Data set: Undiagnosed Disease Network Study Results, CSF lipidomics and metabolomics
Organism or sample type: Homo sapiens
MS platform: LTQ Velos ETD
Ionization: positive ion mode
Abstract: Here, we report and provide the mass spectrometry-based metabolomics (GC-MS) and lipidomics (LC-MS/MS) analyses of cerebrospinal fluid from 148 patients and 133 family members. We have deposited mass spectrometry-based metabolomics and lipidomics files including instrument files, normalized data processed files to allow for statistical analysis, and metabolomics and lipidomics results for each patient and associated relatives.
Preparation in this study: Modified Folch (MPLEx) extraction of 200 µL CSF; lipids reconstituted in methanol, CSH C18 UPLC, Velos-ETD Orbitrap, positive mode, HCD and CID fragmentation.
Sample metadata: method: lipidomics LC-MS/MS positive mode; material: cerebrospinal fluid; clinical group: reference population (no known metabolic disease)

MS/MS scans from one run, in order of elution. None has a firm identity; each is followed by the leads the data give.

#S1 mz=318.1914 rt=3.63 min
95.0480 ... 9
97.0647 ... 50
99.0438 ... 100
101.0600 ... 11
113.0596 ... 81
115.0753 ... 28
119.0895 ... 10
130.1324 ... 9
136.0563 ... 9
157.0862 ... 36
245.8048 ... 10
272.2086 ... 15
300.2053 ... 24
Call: Likely formula C15H24O6 ([M+NH4]+, ion C15H28NO6+). Confidence 0.87.
Assigned peaks: 95.0480 C6H7O+; 97.0647 C6H9O+; 99.0438 C5H7O2+; 101.0600 C5H9O2+; 113.0596 C6H9O2+; 115.0753 C6H11O2+; 157.0862 C8H13O3+

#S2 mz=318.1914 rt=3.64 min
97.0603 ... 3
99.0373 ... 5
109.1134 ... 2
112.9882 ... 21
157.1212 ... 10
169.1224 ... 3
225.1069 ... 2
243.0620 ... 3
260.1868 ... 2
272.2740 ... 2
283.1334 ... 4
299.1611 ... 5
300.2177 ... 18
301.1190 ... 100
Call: Ion formula C15H28NO6+; adduct and structure open. A better scan would help confirm this. Much of the strong signal is not assigned to this ion.

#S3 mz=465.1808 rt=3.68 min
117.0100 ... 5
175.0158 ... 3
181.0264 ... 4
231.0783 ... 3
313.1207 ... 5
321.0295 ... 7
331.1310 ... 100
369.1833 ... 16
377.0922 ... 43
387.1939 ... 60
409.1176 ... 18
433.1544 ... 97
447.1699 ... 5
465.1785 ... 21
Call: Ranked ion formulas (unconfirmed): C21H29N4O6S+ (score 0.16, explains 100%). Mass differences fit CH4O to 433.1544, C4H8 to 409.1176.

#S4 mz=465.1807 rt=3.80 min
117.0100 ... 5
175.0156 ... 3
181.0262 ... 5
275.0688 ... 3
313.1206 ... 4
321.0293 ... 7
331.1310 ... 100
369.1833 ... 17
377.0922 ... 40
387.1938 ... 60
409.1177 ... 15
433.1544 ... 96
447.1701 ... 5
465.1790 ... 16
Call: Ranked ion formulas (unconfirmed): C21H29N4O6S+ (score 0.18, explains 100%). Mass differences fit CH4O to 433.1544, C4H8 to 409.1177.

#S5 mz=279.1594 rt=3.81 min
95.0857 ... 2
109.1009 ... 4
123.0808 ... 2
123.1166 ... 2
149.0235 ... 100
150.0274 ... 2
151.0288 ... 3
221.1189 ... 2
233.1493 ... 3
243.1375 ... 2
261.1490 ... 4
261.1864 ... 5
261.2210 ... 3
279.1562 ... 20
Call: [M+H]+ of C16H22O4; a weak lead is Dibutyl phthalate, CCCCOC(=O)c1ccccc1C(=O)OCCCC or something close to it. Confidence 0.50.
Assigned peaks: 149.0235 C8H5O3+; 261.1490 C16H21O3+ (H2O lost); 279.1562 precursor
Possible structures for C16H22O4 [M+H]+ (probability): Dibutyl phthalate, CCCCOC(=O)c1ccccc1C(=O)OCCCC (0.50); Diisobutyl phthalate, CC(C)COC(=O)c1ccccc1C(=O)OCC(C)C (0.07); MEHP, CCCCC(CC)COC(=O)c1ccccc1C(=O)O (0.05); something else (0.38)

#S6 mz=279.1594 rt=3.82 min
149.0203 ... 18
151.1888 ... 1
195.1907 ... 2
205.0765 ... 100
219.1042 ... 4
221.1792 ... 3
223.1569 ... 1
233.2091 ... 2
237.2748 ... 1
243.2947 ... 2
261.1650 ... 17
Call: Ion formula C16H23O4+; adduct and structure open. A better scan would help confirm this. Much of the strong signal is not assigned to this ion.

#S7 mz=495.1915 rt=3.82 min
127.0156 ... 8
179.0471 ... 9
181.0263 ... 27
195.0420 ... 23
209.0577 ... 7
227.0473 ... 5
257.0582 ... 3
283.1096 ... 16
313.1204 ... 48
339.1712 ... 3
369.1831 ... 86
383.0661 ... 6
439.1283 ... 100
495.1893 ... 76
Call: Ranked ion formulas (unconfirmed): C21H37O9P2+ (score 0.10, explains 100%). Mass differences fit C4H8 to 439.1283.

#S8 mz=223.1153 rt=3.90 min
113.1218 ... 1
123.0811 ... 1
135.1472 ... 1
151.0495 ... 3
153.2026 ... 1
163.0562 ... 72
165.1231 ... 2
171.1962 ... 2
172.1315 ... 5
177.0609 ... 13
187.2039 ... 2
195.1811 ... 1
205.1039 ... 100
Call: Likely formula C13H18OS ([M+H]+, ion C13H19OS+). A better scan would help confirm this. Confidence 0.86.
Assigned peaks: 163.0562 C10H11S+ (C3H8O lost); 205.1039 C13H17S+ (H2O lost)

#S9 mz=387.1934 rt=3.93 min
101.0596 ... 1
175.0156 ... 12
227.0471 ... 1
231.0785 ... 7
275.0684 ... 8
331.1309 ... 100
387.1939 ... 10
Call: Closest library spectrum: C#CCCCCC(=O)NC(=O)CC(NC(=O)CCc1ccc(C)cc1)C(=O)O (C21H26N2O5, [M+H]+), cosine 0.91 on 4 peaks; too weak to name it. Ranked ion formulas (unconfirmed): C19H32O6P+ (score 0.26, explains 100%); C21H27N2O5+ (score 0.10, explains 100%). Mass differences fit C4H8 to 331.1309.

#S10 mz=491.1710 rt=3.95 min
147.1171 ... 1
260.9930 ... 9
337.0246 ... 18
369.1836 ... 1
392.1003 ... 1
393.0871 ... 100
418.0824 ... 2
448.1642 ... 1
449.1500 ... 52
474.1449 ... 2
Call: No confident match or formula.

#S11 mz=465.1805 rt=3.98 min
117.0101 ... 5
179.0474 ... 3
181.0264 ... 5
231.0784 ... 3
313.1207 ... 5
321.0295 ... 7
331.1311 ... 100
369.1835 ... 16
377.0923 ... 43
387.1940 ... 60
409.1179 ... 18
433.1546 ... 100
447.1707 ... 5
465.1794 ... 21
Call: Ranked ion formulas (unconfirmed): C21H29N4O6S+ (score 0.16, explains 100%). Mass differences fit CH4O to 433.1546, C4H8 to 409.1179.

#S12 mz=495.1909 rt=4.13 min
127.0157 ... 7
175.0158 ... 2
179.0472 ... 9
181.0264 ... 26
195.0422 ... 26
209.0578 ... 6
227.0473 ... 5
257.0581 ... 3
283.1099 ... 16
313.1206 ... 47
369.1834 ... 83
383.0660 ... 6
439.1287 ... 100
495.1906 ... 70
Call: Ranked ion formulas (unconfirmed): C21H37O9P2+ (score 0.15, explains 100%). Mass differences fit C4H8 to 439.1287.

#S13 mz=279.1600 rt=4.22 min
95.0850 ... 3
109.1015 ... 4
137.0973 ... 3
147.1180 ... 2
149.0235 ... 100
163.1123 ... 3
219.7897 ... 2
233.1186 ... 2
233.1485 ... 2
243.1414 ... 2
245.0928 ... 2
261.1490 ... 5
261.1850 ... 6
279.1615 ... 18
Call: Likely formula C16H22O4 ([M+H]+, ion C16H23O4+). Confidence 0.74.
Assigned peaks: 109.1015 C8H13+; 149.0235 C8H5O3+; 261.1490 C16H21O3+ (H2O lost); 279.1615 precursor
Possible structures for C16H22O4 [M+H]+ (probability): Dibutyl phthalate, CCCCOC(=O)c1ccccc1C(=O)OCCCC (0.30); MEHP, CCCCC(CC)COC(=O)c1ccccc1C(=O)O (0.17); Diisobutyl phthalate, CC(C)COC(=O)c1ccccc1C(=O)OCC(C)C (0.13); Octyl hydrogen phthalate, CCCCCCCCOC(=O)c1ccccc1C(=O)O (0.06); something else (0.34)

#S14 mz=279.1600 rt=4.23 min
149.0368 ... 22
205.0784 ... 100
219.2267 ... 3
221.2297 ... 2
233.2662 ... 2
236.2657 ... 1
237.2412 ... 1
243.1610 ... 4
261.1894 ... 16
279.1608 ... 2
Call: Ion formula C16H23O4+; adduct and structure open. A better scan would help confirm this. Much of the strong signal is not assigned to this ion.

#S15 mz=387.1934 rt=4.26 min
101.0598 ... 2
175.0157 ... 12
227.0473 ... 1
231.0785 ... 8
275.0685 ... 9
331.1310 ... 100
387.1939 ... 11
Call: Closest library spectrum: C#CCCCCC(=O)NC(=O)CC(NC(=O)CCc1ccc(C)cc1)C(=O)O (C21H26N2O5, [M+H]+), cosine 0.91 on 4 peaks; too weak to name it. Ranked ion formulas (unconfirmed): C19H32O6P+ (score 0.26, explains 100%); C21H27N2O5+ (score 0.08, explains 100%). Mass differences fit C4H8 to 331.1310.

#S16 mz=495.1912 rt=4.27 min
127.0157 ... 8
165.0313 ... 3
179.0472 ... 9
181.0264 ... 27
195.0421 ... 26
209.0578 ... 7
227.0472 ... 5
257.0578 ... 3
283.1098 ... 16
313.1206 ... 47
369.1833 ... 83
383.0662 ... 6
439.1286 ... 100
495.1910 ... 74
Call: Ranked ion formulas (unconfirmed): C21H37O9P2+ (score 0.15, explains 100%). Mass differences fit C4H8 to 439.1286.

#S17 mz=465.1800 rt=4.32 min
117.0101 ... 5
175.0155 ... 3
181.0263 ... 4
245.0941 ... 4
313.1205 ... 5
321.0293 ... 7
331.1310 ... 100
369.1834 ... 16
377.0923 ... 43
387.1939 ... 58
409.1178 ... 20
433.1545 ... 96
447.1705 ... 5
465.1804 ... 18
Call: Ranked ion formulas (unconfirmed): C21H29N4O6S+ (score 0.16, explains 100%); C24H25N4O6+ (score 0.09, explains 98%). Mass differences fit CH4O to 433.1545, C4H8 to 409.1178.

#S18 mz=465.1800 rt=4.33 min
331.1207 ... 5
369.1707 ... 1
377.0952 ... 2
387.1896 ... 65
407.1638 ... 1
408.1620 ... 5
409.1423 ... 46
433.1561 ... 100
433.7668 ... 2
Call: Ranked ion formulas (unconfirmed): C21H29N4O6S+ (score 0.09, explains 96%). Mass differences fit CH4O to 433.1561.

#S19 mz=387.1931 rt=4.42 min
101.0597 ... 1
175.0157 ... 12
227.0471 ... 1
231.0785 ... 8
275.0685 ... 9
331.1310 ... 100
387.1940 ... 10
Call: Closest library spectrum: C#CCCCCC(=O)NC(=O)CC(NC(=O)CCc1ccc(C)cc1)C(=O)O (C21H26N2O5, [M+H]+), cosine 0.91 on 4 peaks; too weak to name it. Ranked ion formulas (unconfirmed): C19H32O6P+ (score 0.26, explains 100%); C21H27N2O5+ (score 0.11, explains 100%). Mass differences fit C4H8 to 331.1310.

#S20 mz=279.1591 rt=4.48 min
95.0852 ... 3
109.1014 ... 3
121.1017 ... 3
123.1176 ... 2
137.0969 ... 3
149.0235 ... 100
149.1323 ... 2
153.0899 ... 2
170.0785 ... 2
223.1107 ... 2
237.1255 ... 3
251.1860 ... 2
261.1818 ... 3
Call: [M+H]+ of C16H22O4; a weak lead is Dibutyl phthalate, CCCCOC(=O)c1ccccc1C(=O)OCCCC or something close to it. Confidence 0.51.
Assigned peaks: 149.0235 C8H5O3+
Possible structures for C16H22O4 [M+H]+ (probability): Dibutyl phthalate, CCCCOC(=O)c1ccccc1C(=O)OCCCC (0.51); Diisobutyl phthalate, CC(C)COC(=O)c1ccccc1C(=O)OCC(C)C (0.07); MEHP, CCCCC(CC)COC(=O)c1ccccc1C(=O)O (0.05); something else (0.37)

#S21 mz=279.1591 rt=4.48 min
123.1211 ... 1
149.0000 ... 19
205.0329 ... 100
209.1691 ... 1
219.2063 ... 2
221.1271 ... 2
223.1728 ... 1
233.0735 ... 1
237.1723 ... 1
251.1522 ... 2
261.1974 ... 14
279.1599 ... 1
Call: Ion formula C16H23O4+; adduct and structure open. A better scan would help confirm this. Much of the strong signal is not assigned to this ion.

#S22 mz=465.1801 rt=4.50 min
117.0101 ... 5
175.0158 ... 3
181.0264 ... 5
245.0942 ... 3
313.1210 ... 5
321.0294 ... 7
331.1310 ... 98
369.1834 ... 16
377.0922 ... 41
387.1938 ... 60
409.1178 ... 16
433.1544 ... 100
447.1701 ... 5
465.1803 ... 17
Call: Ranked ion formulas (unconfirmed): C21H29N4O6S+ (score 0.17, explains 100%); C24H25N4O6+ (score 0.08, explains 98%). Mass differences fit CH4O to 433.1544, C4H8 to 409.1178.

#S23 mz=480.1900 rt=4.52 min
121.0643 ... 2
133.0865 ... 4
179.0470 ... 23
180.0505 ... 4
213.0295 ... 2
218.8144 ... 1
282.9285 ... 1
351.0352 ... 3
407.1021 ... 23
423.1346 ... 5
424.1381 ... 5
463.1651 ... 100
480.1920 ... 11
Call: Ranked ion formulas (unconfirmed): C27H27N3NaO4+ (score 0.14, explains 93%). Mass differences fit NH3 to 463.1651.

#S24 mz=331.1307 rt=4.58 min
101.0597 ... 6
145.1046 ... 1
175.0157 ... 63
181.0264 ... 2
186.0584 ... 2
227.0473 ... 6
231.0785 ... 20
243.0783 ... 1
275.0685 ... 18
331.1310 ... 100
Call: Tentative composition C15H24O6P+. Confidence 0.50.
Assigned peaks: 101.0597 C5H9O2+; 175.0157 C6H8O4P+; 227.0473 C10H12O4P+; 231.0785 C10H16O4P+; 275.0685 C11H16O6P+ (C4H8 lost); 331.1310 precursor
Possible structures for C15H23O6P [M+H]+ (probability): CCCCOP(=O)(OCC1(CO)COC1)Oc1ccccc1 (in silico) (0.15); something else (0.85)

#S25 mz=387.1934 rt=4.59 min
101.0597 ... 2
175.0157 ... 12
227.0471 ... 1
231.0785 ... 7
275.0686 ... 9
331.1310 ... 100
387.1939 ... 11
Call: Tentative composition C21H27N2O5+. This ion alone may not settle the call. Confidence 0.54.
Assigned peaks: 231.0785 C12H11N2O3+; 275.0686 C13H11N2O5+; 331.1310 C17H19N2O5+ (C4H8 lost); 387.1939 precursor

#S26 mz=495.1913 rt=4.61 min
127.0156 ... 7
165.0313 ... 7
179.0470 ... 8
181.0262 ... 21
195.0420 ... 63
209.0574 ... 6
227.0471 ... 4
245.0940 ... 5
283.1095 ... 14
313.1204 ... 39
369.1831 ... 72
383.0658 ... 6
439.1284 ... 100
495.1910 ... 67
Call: Ranked ion formulas (unconfirmed): C21H37O9P2+ (score 0.10, explains 100%). Mass differences fit C4H8 to 439.1284.

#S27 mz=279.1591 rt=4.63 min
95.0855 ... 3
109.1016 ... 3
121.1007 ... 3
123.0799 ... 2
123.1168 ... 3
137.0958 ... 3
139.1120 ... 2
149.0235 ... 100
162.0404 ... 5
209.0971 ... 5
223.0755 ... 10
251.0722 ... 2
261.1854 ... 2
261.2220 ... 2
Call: Likely formula C16H22O4 ([M+H]+, ion C16H23O4+). Confidence 0.96.
Assigned peaks: 149.0235 C8H5O3+; 209.0971 C15H13O+ (CH10O3 lost)
Possible structures for C16H22O4 [M+H]+ (probability): Dibutyl phthalate, CCCCOC(=O)c1ccccc1C(=O)OCCCC (0.30); Diisobutyl phthalate, CC(C)COC(=O)c1ccccc1C(=O)OCC(C)C (0.07); MEHP, CCCCC(CC)COC(=O)c1ccccc1C(=O)O (0.05); something else (0.58)

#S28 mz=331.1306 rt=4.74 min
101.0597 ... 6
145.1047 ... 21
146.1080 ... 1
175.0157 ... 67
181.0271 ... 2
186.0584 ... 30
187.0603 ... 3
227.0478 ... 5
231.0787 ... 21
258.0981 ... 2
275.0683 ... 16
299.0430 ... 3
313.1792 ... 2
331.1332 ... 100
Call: Ranked ion formulas (unconfirmed): C14H23N2O5S+ (score 0.09, explains 86%). Mass differences fit C4H8 to 275.0683.

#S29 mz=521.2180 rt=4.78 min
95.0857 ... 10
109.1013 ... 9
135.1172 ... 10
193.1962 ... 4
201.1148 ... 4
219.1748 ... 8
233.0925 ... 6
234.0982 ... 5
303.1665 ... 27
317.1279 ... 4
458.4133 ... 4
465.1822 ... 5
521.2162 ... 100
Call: Small ions: 135.1172 C10H15+, 95.0857 C7H11+.
